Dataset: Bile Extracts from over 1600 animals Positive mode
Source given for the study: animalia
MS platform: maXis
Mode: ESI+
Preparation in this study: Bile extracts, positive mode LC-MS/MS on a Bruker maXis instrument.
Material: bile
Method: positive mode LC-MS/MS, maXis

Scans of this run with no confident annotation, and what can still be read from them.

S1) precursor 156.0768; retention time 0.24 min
++++ (above 50% of base peak): 110.071 [C5H8N3+ (loss of CH2O2)]. ++ (4-15%): 95.052 95.066 110.029 111.051 111.074.
Which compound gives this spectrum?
Tentative composition C6H10N3O2+. Possibly formed in the source.

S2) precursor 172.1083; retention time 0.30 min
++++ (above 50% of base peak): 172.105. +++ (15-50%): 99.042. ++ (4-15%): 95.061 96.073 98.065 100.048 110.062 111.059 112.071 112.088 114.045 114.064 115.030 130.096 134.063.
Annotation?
Losses from the precursor: C2H4O2 to 112.088. Low-mass fragments fit 130.096 C5H12N3O+, 95.061 C5H7N2+.

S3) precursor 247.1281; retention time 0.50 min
++++ (above 50% of base peak): 110.024 [C5H4NO2+] 141.102 [C7H13N2O+] 181.097 [C9H13N2O2+ (loss of CH6O3)]. +++ (15-50%): 113.108 [C6H13N2+] 125.072 [C6H9N2O+] 156.102 [C8H14NO2+ (loss of C2H5NO3)] 166.083 184.096 [C9H14NO3+ (loss of CH5NO2)] 201.127 212.088. ++ (4-15%): 96.081 [C6H10N+] 97.073 98.023 [C4H4NO2+] 112.063 116.076 118.088 120.081 [C8H10N+] 122.077 124.039 [C6H6NO2+] 130.055 132.050 132.100 [C6H14NO2+] 138.089 [C8H12NO+] 142.086 [C7H12NO2+] 143.119 [C7H15N2O+] 144.103 [C7H14NO2+] 153.104 155.117 [C8H15N2O+ (loss of C2H4O4)] 166.044 167.096 175.116 181.066 182.099 183.110 185.099 187.108 [C8H15N2O3+ (loss of C2H4O2)].
What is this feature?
Tentatively aspartylleucine, CC(C)CC(NC(=O)C(N)CC(=O)O)C(=O)O or a related isomer (C10H18N2O5, [M+H]+). Likely class: Carboxylic acids and derivatives.

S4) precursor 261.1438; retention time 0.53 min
++++ (above 50% of base peak): 102.058 132.101 [C6H14NO2+] 197.128 [C10H17N2O2+ (loss of CH2O2 + H2O)]. +++ (15-50%): 110.067 120.081 [C8H10N+] 129.067 [C5H9N2O2+] 130.088 169.135 198.134. ++ (4-15%): 95.062 102.098 103.054 [C8H7+] 110.093 114.065 116.072 129.108 133.106 141.068 143.114 144.106 152.110 163.064 170.118 [C9H16NO2+ (loss of C2H5NO3)] 175.123 181.102 182.059 182.082 [C9H12NO3+ (loss of C2H9NO2)] 199.131 202.112 206.095 213.123 [C10H17N2O3+ (loss of CH4O2)] 217.117 [C9H17N2O4+ (loss of C2H4O)] 217.134 228.138 243.130 259.095.
Annotation?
Tentative composition C11H21N2O5+. Likely class: Carboxylic acids and derivatives.

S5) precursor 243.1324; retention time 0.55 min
++++ (above 50% of base peak): 181.096 [C9H13N2O2+ (loss of C2H6O2)]. +++ (15-50%): 141.103 [C7H13N2O+]. ++ (4-15%): 110.023 [C5H4NO2+] 112.053 113.107 [C6H13N2+] 125.071 [C6H9N2O+] 127.048 152.145 [C10H18N+ (loss of CHNO4)] 153.102 [C8H13N2O+ (loss of C3H6O3)] 182.100 197.166 225.158. + (below 4%): 96.083 112.079 114.050 114.064 116.068 121.068 124.043 126.070 128.056 129.099 132.102 133.068 142.112 152.071 166.090 167.078 170.095 181.185 183.110 185.084 197.119 209.094 226.157 227.100.
Identity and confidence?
Tentative composition C11H19N2O4+. Another ion of the same compound would help confirm this.

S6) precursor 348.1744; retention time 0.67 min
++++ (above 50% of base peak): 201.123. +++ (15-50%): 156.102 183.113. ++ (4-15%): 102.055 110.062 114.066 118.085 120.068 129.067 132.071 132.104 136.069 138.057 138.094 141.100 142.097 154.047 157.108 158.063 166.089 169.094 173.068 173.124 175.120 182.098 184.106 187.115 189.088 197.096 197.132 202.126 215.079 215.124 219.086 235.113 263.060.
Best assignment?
Low-mass fragments fit 118.085 C5H12NO2+, 102.055 C4H8NO2+.

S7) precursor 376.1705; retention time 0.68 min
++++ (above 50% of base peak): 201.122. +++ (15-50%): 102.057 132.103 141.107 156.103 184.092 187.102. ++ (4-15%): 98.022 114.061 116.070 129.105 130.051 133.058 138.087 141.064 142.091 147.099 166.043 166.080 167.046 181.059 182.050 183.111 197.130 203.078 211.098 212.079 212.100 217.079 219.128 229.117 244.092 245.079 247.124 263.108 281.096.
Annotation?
Low-mass fragments fit 132.103 C6H14NO2+, 116.070 C5H10NO2+.

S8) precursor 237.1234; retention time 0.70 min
++++ (above 50% of base peak): 120.081 [C8H10N+]. +++ (15-50%): 103.052 132.082 [C9H10N+] 146.059 [C9H8NO+ (loss of C3H9NO2)]. ++ (4-15%): 105.067 [C3H9N2O2+] 107.050 [C7H7O+] 110.073 118.065 [C8H8N+] 120.038 121.058 121.082 129.100 130.063 [C9H8N+] 133.084 136.076 [C8H10NO+] 137.052 147.063 147.115 [C11H15+ (loss of CH2N2O3)] 148.086 152.030 153.064 [C7H9N2O2+ (loss of C5H8O)] 154.075 156.082 156.103 [C8H14NO2+ (loss of C4H3NO)] 162.092 [C10H12NO+ (loss of C2H5NO2)] 162.114 165.102 [C9H13N2O+ (loss of C3H4O2)] 166.080 167.076 171.071 176.050 177.103 [C10H13N2O+ (loss of C2H4O2)] 192.086 193.075 196.097 [C10H14NO3+ (loss of C2H3N)] 235.116.
Best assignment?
Ion C12H17N2O3+, likely [M+H]+ of C12H16N2O3; structure open. Likely class: Carboxylic acids and derivatives.

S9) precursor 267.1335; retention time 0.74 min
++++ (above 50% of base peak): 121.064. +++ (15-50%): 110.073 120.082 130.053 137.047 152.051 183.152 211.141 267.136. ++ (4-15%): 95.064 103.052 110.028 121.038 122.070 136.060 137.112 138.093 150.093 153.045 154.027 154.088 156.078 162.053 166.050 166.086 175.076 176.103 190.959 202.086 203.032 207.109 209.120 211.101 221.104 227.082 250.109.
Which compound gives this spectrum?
Candidate ion formulas, none certain: C13H19N2O4+ (68% of fragment height). If right, neutral C13H18N2O4, [M+H]+. Assuming C13H19N2O4+: peaks explained: 250.109 C13H16NO4+, 202.086 C12H12NO2+, 175.076 C11H11O2+, 166.086 C9H12NO2+, 166.050 C8H8NO3+, 136.060 C4H10NO4+, 121.064 C8H9O+, 121.038 C6H5N2O+, 120.082 C8H10N+.

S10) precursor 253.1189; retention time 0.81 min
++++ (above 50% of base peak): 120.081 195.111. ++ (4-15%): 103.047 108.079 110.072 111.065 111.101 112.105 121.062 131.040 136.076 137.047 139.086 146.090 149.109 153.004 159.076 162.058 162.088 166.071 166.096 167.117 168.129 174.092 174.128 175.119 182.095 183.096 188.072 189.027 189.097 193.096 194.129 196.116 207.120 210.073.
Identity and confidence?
Losses from the precursor: C3H2O3 to 167.117. Low-mass fragments fit 120.081 C8H10N+. Candidate ion formulas, none certain: C12H17N2O4+ (53% of fragment height).

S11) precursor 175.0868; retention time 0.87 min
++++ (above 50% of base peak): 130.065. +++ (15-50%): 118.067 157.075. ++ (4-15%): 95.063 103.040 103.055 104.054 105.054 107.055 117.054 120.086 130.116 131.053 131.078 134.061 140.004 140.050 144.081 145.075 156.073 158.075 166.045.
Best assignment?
Losses from the precursor: H2O + NH3 to 140.050, CH3NO to 130.065. Candidate ion formulas, none certain: C10H11N2O+ (44% of fragment height). If right, neutral C10H10N2O, [M+H]+. Assuming C10H11N2O+: peaks explained: 157.075 C10H9N2+, 145.075 C9H9N2+, 140.050 C10H6N+, 134.061 C8H8NO+, 130.065 C9H8N+, 103.055 C8H7+.

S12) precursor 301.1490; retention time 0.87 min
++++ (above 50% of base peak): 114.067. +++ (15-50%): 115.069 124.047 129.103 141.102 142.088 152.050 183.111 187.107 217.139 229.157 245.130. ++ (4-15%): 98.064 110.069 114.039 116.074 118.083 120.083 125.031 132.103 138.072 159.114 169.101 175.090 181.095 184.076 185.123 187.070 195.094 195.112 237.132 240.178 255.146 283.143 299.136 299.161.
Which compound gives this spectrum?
Losses from the precursor: CH2O2 + H2O to 237.132. Low-mass fragments fit 169.101 C13H13+, 132.103 C6H14NO2+, 129.103 C6H13N2O+.

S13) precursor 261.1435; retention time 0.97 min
++++ (above 50% of base peak): 198.113 [C10H16NO3+ (loss of CH5NO2)]. +++ (15-50%): 95.062 102.058 120.082 130.048 132.096 142.051 [C6H8NO3+] 152.109 169.084 [C9H13O3+ (loss of C2H8N2O2)] 197.128 [C10H17N2O2+ (loss of CH2O2 + H2O)] 244.120 [C11H18NO5+ (loss of NH3)]. ++ (4-15%): 103.055 [C8H7+] 121.060 [C3H9N2O3+] 122.057 133.109 141.054 [C7H9O3+] 142.031 143.116 147.059 157.076 [C10H9N2+] 158.065 159.086 169.130 170.117 [C9H16NO2+ (loss of C2H5NO3)] 171.116 174.107 175.094 [C8H15O4+ (loss of C3H6N2O)] 188.074 192.111 199.117 201.073 203.087 216.102 222.099 230.103 [C10H16NO5+ (loss of CH5N)] 244.091.
Identity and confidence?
Tentative composition C11H21N2O5+. This scan alone may not settle the call.

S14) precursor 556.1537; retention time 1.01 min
++++ (above 50% of base peak): 136.062. +++ (15-50%): 116.071 [C5H10NO2+] 229.155 327.083. ++ (4-15%): 127.051 137.060 156.080 [C11H10N+] 167.071 [C9H11O3+] 173.084 183.094 183.118 186.101 188.073 205.098 221.097 225.085 230.142 231.154 [C8H19N6O2+] 249.088 261.146 296.104 308.131 328.085 330.181. + (below 4%): 123.047 147.118 169.070 187.108 189.085 201.126 207.073 215.111 235.088 319.065 326.158 328.157.
Best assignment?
Tentative composition C20H27N7O10P+.
Ranked candidates for C20H26N7O10P [M+H]+: Cc1cn(C2CC(OP(=O)(O)OCC3OC(n4cnc5c(N)ncnc54)CC3O)C(CO)O2)c(=O)[nH]c1=O: 44%; Cc1cn(C2CC(O)C(COP(=O)(O)OC3CC(n4cnc5c(N)ncnc54)OC3CO)O2)c(=O)[nH]c1=O: 3%; other: 53%

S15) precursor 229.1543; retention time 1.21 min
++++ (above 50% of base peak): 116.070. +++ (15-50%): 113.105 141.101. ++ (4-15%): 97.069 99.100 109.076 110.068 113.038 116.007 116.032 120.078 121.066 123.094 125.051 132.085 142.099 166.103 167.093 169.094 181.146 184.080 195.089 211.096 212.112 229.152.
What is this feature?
Low-mass fragments fit 116.070 C5H10NO2+, 109.076 C6H9N2+. Candidate ion formulas, none certain: C11H21N2O3+ (53% of fragment height).

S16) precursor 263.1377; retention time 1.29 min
++++ (above 50% of base peak): 120.081 [C8H10N+]. +++ (15-50%): 130.067 155.083 [C7H11N2O2+] 158.054 175.086 [C10H11N2O+ (loss of C4H8O2)] 197.130 217.137. ++ (4-15%): 98.063 107.050 108.063 113.041 120.029 120.050 121.082 137.051 141.103 [C7H13N2O+] 142.064 [C10H8N+] 145.076 [C9H9N2+] 146.066 148.091 154.072 159.094 166.101 169.137 170.065 175.039 [C10H7O3+ (loss of C4H12N2)] 188.077 188.115 195.110 198.137 203.079 204.086 219.045 244.074 258.115 263.140 [C14H19N2O3+ (precursor)].
What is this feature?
Tentative composition C14H19N2O3+.
